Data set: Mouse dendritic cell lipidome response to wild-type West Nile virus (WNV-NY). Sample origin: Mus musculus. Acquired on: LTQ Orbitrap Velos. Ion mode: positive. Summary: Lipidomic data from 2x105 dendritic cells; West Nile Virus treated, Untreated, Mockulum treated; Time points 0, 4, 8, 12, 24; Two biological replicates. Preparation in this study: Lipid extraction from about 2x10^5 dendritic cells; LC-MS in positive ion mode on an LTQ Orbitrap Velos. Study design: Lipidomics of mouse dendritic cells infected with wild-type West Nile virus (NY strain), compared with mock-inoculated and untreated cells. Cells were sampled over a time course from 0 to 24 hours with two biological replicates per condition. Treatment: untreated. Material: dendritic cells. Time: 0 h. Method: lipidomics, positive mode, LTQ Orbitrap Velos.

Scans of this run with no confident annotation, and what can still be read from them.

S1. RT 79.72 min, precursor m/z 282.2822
282.282 / 100 C18H36NO+ (precursor)
247.245 / 30 C18H31+ (loss of H2O + NH3)
265.255 / 28 C18H33O+ (loss of NH3)
97.102 / 14 C7H13+ (loss of C11H23NO)
114.093 / 12 C6H12NO+ (loss of C12H24)
111.118 / 10 C8H15+ (loss of C10H21NO)
135.118 / 10 C10H15+ (loss of C8H21NO)
128.108 / 10 C7H14NO+ (loss of C11H22)
149.134 / 8 C11H17+ (loss of C7H19NO)
95.087 / 8 C7H11+ (loss of C11H25NO)
109.102 / 7 C8H13+ (loss of C10H23NO)
142.124 / 7 C8H16NO+ (loss of C10H20)
121.102 / 7 C9H13+ (loss of C9H23NO)
100.077 / 6 C5H10NO+ (loss of C13H26)
163.150 / 6
156.140 / 5 C9H18NO+ (loss of C9H18)
111.082 / 5 C7H11O+ (loss of C11H25N)
125.097 / 4 C8H13O+ (loss of C10H23N)
Result: Tentatively the lipid FA 18:1 amide (C18H35NO, [M+H]+).

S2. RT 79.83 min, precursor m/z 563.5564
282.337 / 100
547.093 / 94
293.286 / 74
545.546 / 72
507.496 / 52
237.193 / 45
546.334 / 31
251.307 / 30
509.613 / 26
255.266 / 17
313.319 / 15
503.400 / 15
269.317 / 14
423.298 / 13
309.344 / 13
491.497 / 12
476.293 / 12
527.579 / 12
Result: Ion formula probably C36H71N2O2+. A better scan would help confirm this.

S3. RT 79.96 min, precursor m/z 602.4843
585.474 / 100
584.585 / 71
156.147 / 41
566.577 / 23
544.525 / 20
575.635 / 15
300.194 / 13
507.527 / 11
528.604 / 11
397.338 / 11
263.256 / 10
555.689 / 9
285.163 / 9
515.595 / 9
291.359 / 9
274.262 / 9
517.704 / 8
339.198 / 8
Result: Ion formula probably C37H64NO5+.

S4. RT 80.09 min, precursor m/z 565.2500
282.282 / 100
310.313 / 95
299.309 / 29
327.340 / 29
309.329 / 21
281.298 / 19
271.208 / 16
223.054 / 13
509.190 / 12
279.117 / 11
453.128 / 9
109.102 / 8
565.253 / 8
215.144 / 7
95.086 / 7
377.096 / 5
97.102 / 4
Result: Losses from the precursor: C4H8 to 509.190. Low-mass fragments fit 109.102 C8H13+, 95.086 C7H11+. No formula scored well. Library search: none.

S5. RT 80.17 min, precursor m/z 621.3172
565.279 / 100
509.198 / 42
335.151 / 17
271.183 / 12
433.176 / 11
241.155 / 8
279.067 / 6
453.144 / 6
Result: Composition C33H51O7P2+; not identified further. A better scan would help confirm this.

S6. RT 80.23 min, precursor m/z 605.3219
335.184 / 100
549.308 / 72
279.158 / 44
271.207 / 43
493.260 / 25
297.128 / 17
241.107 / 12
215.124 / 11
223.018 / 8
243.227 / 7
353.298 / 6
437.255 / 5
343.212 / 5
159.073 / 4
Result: Composition C33H51O6P2+; not identified further. A better scan would help confirm this.

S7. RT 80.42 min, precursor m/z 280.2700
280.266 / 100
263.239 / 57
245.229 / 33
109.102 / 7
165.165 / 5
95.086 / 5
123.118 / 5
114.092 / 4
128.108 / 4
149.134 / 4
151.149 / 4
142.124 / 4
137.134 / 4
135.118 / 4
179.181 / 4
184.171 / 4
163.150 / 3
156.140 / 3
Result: No formula scored well. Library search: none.

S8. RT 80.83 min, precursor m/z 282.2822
282.282 / 100 C18H36NO+ (precursor)
247.245 / 29 C18H31+ (loss of H2O + NH3)
265.255 / 28 C18H33O+ (loss of NH3)
97.102 / 14 C7H13+ (loss of C11H23NO)
135.118 / 11 C10H15+ (loss of C8H21NO)
114.093 / 11 C6H12NO+ (loss of C12H24)
128.108 / 10 C7H14NO+ (loss of C11H22)
111.118 / 10 C8H15+ (loss of C10H21NO)
149.134 / 9 C11H17+ (loss of C7H19NO)
95.087 / 9 C7H11+ (loss of C11H25NO)
109.102 / 7 C8H13+ (loss of C10H23NO)
100.077 / 7 C5H10NO+ (loss of C13H26)
142.124 / 7 C8H16NO+ (loss of C10H20)
121.102 / 6 C9H13+ (loss of C9H23NO)
163.150 / 6
156.140 / 5 C9H18NO+ (loss of C9H18)
111.082 / 5 C7H11O+ (loss of C11H25N)
125.097 / 5 C8H13O+ (loss of C10H23N)
Result: Tentatively the lipid FA 18:1 amide (C18H35NO, [M+H]+).

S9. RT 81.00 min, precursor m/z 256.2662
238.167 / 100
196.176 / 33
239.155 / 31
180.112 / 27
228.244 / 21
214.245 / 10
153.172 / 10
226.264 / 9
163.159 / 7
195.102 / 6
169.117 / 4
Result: Ion formula probably C16H34NO+. A better scan would help confirm this. Some main peaks are unassigned, so the spectrum may be mixed.

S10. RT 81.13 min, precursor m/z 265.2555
265.255 / 100 C18H33O+ (precursor)
247.245 / 16 C18H31+ (loss of H2O)
97.102 / 10 C7H13+ (loss of C11H20O)
95.087 / 8 C7H11+ (loss of C11H22O)
135.118 / 7 C10H15+ (loss of C8H18O)
109.102 / 6 C8H13+ (loss of C10H20O)
111.118 / 6 C8H15+ (loss of C10H18O)
149.134 / 6 C11H17+ (loss of C7H16O)
121.102 / 5 C9H13+ (loss of C9H20O)
111.082 / 5 C7H11O+ (loss of C11H22)
123.118 / 4 C9H15+ (loss of C9H18O)
163.150 / 4 C12H19+ (loss of C6H14O)
97.066 / 3 C6H9O+ (loss of C12H24)
137.134 / 3 C10H17+ (loss of C8H16O)
151.150 / 3 C11H19+ (loss of C7H14O)
165.166 / 2 C12H21+ (loss of C6H12O)
177.166 / 2 C13H21+ (loss of C5H12O)
139.113 / 2 C9H15O+ (loss of C9H18)
Result: Composition C18H33O+; not identified further. Likely class: Fatty Acyls.

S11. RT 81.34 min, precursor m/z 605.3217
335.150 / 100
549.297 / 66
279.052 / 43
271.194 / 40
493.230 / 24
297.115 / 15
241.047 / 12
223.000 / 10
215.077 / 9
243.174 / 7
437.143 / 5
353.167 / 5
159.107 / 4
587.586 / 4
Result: Composition C33H51O6P2+; not identified further. A better scan would help confirm this.

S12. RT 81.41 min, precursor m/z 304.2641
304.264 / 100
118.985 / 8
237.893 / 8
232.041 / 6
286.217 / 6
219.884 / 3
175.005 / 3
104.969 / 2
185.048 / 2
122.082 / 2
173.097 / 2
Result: Composition C18H35NNaO+; not identified further. This ion alone may not settle the call.

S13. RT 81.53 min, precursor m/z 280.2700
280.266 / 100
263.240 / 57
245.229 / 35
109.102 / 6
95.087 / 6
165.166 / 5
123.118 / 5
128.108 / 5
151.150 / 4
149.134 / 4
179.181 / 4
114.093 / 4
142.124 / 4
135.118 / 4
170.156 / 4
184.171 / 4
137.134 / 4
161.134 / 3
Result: No formula scored well. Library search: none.

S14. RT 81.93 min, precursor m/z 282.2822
282.282 / 100 C18H36NO+ (precursor)
247.244 / 31 C18H31+ (loss of H2O + NH3)
265.255 / 29 C18H33O+ (loss of NH3)
97.102 / 14 C7H13+ (loss of C11H23NO)
114.092 / 11 C6H12NO+ (loss of C12H24)
111.118 / 11 C8H15+ (loss of C10H21NO)
135.118 / 9 C10H15+ (loss of C8H21NO)
128.108 / 9 C7H14NO+ (loss of C11H22)
149.134 / 8 C11H17+ (loss of C7H19NO)
95.087 / 8 C7H11+ (loss of C11H25NO)
109.102 / 7 C8H13+ (loss of C10H23NO)
121.102 / 7 C9H13+ (loss of C9H23NO)
100.077 / 6 C5H10NO+ (loss of C13H26)
163.150 / 6
142.124 / 6 C8H16NO+ (loss of C10H20)
156.140 / 6 C9H18NO+ (loss of C9H18)
111.082 / 5 C7H11O+ (loss of C11H25N)
123.118 / 5 C9H15+ (loss of C9H21NO)
Result: Tentatively the lipid FA 18:1 amide (C18H35NO, [M+H]+).

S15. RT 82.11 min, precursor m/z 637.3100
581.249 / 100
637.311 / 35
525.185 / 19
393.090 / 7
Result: Losses from the precursor: C4H8 to 581.249. Formula candidates: C29H49O15+ 0.35. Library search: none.

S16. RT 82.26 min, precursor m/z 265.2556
265.255 / 100 C18H33O+ (precursor)
247.245 / 16 C18H31+ (loss of H2O)
97.102 / 11 C7H13+ (loss of C11H20O)
95.087 / 9 C7H11+ (loss of C11H22O)
109.102 / 8 C8H13+ (loss of C10H20O)
135.118 / 6 C10H15+ (loss of C8H18O)
111.118 / 6 C8H15+ (loss of C10H18O)
149.134 / 5 C11H17+ (loss of C7H16O)
121.102 / 5 C9H13+ (loss of C9H20O)
111.082 / 4 C7H11O+ (loss of C11H22)
123.118 / 4 C9H15+ (loss of C9H18O)
97.066 / 3 C6H9O+ (loss of C12H24)
163.150 / 3 C12H19+ (loss of C6H14O)
137.134 / 3 C10H17+ (loss of C8H16O)
151.150 / 3 C11H19+ (loss of C7H14O)
125.097 / 2 C8H13O+ (loss of C10H20)
139.113 / 2 C9H15O+ (loss of C9H18)
165.165 / 2 C12H21+ (loss of C6H12O)
Result: Composition C18H33O+; not identified further. Likely class: Fatty Acyls.

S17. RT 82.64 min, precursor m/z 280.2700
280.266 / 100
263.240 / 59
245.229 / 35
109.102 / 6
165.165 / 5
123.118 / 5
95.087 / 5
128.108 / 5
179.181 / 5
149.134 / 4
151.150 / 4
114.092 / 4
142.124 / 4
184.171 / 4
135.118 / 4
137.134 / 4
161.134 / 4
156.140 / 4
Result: No formula scored well. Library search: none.

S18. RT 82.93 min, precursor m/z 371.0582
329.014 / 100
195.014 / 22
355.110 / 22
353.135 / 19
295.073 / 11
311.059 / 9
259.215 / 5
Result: Losses from the precursor: C3H6 to 329.014. Formula candidates: C14H15N2O8S+ 0.28. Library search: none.

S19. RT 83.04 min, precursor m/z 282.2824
282.282 / 100 C18H36NO+ (precursor)
247.244 / 31 C18H31+ (loss of H2O + NH3)
265.255 / 30 C18H33O+ (loss of NH3)
97.102 / 14 C7H13+ (loss of C11H23NO)
114.093 / 12 C6H12NO+ (loss of C12H24)
111.118 / 11 C8H15+ (loss of C10H21NO)
135.118 / 10 C10H15+ (loss of C8H21NO)
149.134 / 9 C11H17+ (loss of C7H19NO)
128.108 / 9 C7H14NO+ (loss of C11H22)
95.087 / 9 C7H11+ (loss of C11H25NO)
109.102 / 8 C8H13+ (loss of C10H23NO)
121.102 / 7 C9H13+ (loss of C9H23NO)
163.150 / 7
100.077 / 6 C5H10NO+ (loss of C13H26)
142.124 / 6 C8H16NO+ (loss of C10H20)
156.140 / 5 C9H18NO+ (loss of C9H18)
111.082 / 5 C7H11O+ (loss of C11H25N)
125.097 / 5 C8H13O+ (loss of C10H23N)
Result: Tentatively the lipid FA 18:1 amide (C18H35NO, [M+H]+).

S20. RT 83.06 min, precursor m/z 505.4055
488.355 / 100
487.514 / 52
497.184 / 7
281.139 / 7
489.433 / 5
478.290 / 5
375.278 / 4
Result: Ion formula probably C30H53N2O4+. A better scan would help confirm this. Some main peaks are unassigned, so the spectrum may be mixed.

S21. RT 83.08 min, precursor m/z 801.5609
219.137 / 100 C9H19N2O4+
784.632 / 19
783.994 / 10
203.096 / 7
728.532 / 6 C47H70NO5+ (loss of CH3N3O)
560.239 / 4
Result: Tentatively Irganox 3114, CC(C)(C)c1cc(Cn2c(=O)n(Cc3cc(C(C)(C)C)c(O)c(C(C)(C)C)c3)c(=O)n(Cc3cc(C(C)(C)C)c(O)c(C(C)(C)C)c3)c2=O)cc(C(C)(C)C)c1O (C48H69N3O6, [M+NH4]+). A better scan would help confirm this.
Structure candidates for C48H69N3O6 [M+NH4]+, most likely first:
Irganox 3114, CC(C)(C)c1cc(Cn2c(=O)n(Cc3cc(C(C)(C)C)c(O)c(C(C)(C)C)c3)c(=O)n(Cc3cc(C(C)(C)C)c(O)c(C(C)(C)C)c3)c2=O)cc(C(C)(C)C)c1O, p=0.69
none of these, p=0.31

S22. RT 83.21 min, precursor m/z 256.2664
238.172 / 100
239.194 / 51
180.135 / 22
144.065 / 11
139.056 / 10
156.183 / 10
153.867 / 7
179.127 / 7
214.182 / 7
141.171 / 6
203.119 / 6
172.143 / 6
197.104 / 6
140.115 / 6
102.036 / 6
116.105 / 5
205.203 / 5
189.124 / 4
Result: Ion formula probably C16H34NO+. A better scan would help confirm this. Some main peaks are unassigned, so the spectrum may be mixed.

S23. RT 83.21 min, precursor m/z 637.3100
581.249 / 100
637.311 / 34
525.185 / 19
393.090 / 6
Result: Losses from the precursor: C4H8 to 581.249. Formula candidates: C29H49O15+ 0.35. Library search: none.

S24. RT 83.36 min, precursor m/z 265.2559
265.255 / 100 C18H33O+ (precursor)
247.244 / 16 C18H31+ (loss of H2O)
97.102 / 10 C7H13+ (loss of C11H20O)
95.087 / 9 C7H11+ (loss of C11H22O)
135.118 / 7 C10H15+ (loss of C8H18O)
109.102 / 7 C8H13+ (loss of C10H20O)
111.118 / 6 C8H15+ (loss of C10H18O)
121.102 / 5 C9H13+ (loss of C9H20O)
149.134 / 5 C11H17+ (loss of C7H16O)
123.118 / 5 C9H15+ (loss of C9H18O)
111.082 / 4 C7H11O+ (loss of C11H22)
97.066 / 3 C6H9O+ (loss of C12H24)
163.150 / 3 C12H19+ (loss of C6H14O)
137.134 / 3 C10H17+ (loss of C8H16O)
151.150 / 2 C11H19+ (loss of C7H14O)
125.097 / 2 C8H13O+ (loss of C10H20)
177.165 / 2 C13H21+ (loss of C5H12O)
139.113 / 2 C9H15O+ (loss of C9H18)
Result: Composition C18H33O+; not identified further. Likely class: Fatty Acyls.

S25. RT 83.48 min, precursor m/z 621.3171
565.287 / 100 C30H47O6P2+ (loss of C3H4O)
509.226 / 44 C26H39O6P2+ (loss of C7H12O)
335.187 / 20
271.219 / 15
433.172 / 12 C23H31O4P2+ (loss of C10H20O3)
241.193 / 9
427.094 / 6
279.080 / 5
215.134 / 4
453.222 / 4
Result: Ion C33H51O7P2+, likely [M+H]+ of C33H50O7P2; structure open. A better scan would help confirm this.
Structure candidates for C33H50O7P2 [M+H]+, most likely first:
CC(C)(C)c1ccc(OP2OCC3(CO2)COP(=O)(Oc2ccc(C(C)(C)C)cc2C(C)(C)C)OC3)c(C(C)(C)C)c1, p=0.29
CC(C)(C)c1ccc(OP2(=O)OCC3(CO2)COP(=O)(c2ccc(C(C)(C)C)cc2C(C)(C)C)OC3)c(C(C)(C)C)c1 (in silico), p=0.03
none of these, p=0.68
